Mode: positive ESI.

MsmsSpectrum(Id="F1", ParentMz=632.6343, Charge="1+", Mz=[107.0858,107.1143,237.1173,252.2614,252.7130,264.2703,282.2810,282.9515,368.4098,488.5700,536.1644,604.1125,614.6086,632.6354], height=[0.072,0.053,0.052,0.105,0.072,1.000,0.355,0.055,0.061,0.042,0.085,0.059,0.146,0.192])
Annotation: Best ion formula, uncertain: C42H82NO2+. Observed at 658 s.

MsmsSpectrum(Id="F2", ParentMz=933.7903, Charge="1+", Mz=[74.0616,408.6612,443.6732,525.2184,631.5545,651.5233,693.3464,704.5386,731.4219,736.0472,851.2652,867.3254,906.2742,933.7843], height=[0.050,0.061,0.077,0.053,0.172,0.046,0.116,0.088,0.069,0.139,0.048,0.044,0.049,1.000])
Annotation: Best ion formula, uncertain: C59H106NaO6+. Another ion of the same compound would help confirm this. Observed at 659 s.

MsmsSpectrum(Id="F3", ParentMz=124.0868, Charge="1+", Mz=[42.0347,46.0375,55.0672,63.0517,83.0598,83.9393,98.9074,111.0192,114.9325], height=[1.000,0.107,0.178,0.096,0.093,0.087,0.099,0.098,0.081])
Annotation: Best ion formula, uncertain: C6H10N3+. Observed at 662 s.

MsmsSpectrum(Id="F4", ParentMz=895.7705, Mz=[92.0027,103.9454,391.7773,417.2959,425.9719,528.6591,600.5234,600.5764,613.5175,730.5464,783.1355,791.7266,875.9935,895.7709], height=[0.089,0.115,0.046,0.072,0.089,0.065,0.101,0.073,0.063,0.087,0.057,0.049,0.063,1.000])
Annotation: Best ion formula, uncertain: C56H104NaO6+. Another ion of the same compound would help confirm this. Observed at 665 s.

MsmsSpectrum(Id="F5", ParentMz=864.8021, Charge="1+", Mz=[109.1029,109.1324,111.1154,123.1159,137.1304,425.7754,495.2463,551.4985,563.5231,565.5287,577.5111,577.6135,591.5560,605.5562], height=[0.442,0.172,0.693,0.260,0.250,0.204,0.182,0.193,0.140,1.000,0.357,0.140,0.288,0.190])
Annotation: Best ion formula, uncertain: C54H106NO6+. Observed at 667 s.

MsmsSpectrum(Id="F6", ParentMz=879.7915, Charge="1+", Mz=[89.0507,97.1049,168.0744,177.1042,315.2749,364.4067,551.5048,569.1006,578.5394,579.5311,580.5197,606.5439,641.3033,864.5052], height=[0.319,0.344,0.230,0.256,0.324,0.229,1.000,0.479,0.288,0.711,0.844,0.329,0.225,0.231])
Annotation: No formula scored well. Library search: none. Observed at 672 s.

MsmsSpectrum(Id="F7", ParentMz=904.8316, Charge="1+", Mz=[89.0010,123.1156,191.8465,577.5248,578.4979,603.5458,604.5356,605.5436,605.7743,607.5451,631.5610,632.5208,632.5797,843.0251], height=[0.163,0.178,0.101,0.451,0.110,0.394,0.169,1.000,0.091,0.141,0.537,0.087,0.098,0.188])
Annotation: The ion is C57H110NO6+. Observed at 673 s.

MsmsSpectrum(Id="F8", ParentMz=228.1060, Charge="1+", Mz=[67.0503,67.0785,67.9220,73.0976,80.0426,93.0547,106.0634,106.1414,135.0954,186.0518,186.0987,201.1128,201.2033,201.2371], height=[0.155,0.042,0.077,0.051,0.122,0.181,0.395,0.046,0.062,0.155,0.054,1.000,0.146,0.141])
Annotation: Best ion formula, uncertain: C11H18NO2S+. The call may need more than this one scan. Some main peaks are unassigned, so the spectrum may be mixed. Observed at 673 s.

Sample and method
Organism: Rattus norvegicus
Study design: Rats were fed diets differing in starch type (control amylopectin starch, high-amylose resistant starch, whole grain waxy flour, whole grain high-amylose flour). Plasma metabolites, especially indoles and bile salts that gut microbiota may modify, were profiled by mass spectrometry.
Sample: method: lipidomics CSH MS/MS positive; material: plasma; treatment: whole grain + resistant starch; group: pooled sample per diet group
Title: Metabolomics Workbench ST000343 - GNPS - Modification of metabolites by gut microbiota in response to diet
MassIVE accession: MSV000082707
